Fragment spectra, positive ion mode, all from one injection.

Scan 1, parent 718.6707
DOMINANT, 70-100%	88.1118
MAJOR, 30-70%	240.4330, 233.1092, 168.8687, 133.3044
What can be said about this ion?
Ion formula C46H88NO4+; adduct and structure open. This scan alone may not settle the call. Much of the strong signal is not assigned to this ion. Observed at 20.3 min. CE 30.

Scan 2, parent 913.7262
DOMINANT, 70-100%	913.7257 [C58H98NaO6+ (precursor)]
MINOR, 10-30%	631.4724 [C42H63O4+]
TRACE, 0-10%	645.4816, 614.5134, 611.5020 [C40H67O4+], 592.5322, 590.5252, 589.5165, 367.2137, 207.9950, 135.1166 [C10H15+], 121.1011 [C9H13+], 109.1007 [C8H13+]
Annotation?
Tentative composition C58H98NaO6+. The spectrum may be mixed. Observed at 20.6 min. CE 30.

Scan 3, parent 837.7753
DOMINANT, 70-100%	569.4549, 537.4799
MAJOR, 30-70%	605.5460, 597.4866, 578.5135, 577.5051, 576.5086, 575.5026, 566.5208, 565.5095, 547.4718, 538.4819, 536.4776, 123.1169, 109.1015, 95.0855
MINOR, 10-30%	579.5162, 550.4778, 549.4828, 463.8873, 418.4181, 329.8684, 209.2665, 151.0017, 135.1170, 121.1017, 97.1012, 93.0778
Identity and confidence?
Tentative composition C52H102NO6+. What was isolated is the M+1 isotope of that ion. Observed at 20.7 min. CE 30.

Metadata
MS platform: Thermo Orbitrap ID-X Tribrid
This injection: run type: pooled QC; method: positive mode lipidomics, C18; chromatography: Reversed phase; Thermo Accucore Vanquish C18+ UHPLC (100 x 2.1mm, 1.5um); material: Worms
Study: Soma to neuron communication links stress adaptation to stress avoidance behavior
